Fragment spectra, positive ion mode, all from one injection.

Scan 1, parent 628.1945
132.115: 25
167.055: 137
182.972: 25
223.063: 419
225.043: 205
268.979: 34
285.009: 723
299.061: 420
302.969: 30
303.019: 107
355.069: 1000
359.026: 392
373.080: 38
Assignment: Reads as siloxane background ion. Retention 446 s.

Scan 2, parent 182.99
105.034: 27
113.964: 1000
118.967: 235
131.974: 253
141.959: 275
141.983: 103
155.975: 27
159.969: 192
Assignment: Reads as inorganic or metal-containing ion. Retention 500 s.

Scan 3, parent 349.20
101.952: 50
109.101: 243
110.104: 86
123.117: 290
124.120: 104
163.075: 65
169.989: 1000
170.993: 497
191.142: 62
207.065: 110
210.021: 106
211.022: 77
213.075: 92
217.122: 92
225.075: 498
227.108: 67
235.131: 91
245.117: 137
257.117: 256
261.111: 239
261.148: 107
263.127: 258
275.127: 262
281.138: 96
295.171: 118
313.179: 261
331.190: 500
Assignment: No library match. No formula scored well. Small ions: 123.117 C9H15+, 109.101 C8H13+. Retention 458 s.

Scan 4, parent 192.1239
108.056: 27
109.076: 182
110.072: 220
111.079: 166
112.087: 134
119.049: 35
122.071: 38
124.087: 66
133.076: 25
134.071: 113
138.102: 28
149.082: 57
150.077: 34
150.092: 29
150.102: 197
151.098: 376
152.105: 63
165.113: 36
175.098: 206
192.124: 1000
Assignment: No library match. No formula scored well. Small ions: 109.076 C6H9N2+. Retention 520 s.

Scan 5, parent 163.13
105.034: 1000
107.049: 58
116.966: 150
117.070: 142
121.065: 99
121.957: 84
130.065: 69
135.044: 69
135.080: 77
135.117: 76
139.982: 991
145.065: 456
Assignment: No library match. No formula scored well. Retention 428 s.

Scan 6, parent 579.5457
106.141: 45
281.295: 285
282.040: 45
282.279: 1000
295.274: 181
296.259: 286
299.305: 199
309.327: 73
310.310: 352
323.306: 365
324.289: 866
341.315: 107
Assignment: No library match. No formula scored well. Retention 495 s.

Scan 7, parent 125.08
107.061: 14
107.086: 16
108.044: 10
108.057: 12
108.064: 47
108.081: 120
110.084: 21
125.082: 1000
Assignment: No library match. No formula scored well. Retention 514 s.

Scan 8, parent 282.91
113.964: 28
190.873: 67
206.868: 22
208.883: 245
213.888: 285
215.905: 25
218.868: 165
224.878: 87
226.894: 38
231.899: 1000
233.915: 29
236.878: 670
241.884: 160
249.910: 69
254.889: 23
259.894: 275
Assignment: Reads as inorganic or metal-containing ion. Retention 489 s.

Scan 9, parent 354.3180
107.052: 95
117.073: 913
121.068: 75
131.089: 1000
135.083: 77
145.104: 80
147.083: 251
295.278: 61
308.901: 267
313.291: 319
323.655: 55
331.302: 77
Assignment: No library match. No formula scored well. Retention 446 s.

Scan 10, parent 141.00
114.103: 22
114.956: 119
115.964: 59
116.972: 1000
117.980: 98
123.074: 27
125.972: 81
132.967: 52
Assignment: Reads as inorganic or metal-containing ion. Retention 524 s.

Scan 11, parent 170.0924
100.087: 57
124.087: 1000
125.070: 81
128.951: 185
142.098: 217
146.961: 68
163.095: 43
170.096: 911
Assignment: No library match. No formula scored well. Retention 511 s.

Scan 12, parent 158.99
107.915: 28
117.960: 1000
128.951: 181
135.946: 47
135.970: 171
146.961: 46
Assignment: Reads as inorganic or metal-containing ion. Retention 442 s.

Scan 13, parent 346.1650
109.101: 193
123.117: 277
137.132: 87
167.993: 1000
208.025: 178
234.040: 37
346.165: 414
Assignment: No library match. No formula scored well. Small ions: 123.117 C9H15+, 109.101 C8H13+. Retention 461 s.

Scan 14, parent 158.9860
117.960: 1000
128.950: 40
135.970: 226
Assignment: Reads as inorganic or metal-containing ion. Retention 478 s.

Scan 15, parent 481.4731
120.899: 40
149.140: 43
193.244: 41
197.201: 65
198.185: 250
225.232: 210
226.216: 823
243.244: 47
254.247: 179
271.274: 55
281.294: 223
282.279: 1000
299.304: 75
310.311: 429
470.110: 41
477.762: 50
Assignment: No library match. No formula scored well. Retention 496 s.

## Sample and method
Mass spectrometer: qExactive
Method: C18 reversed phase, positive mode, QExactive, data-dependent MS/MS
Run type: blank
Data set: Fermentation Festival Samples GNPS
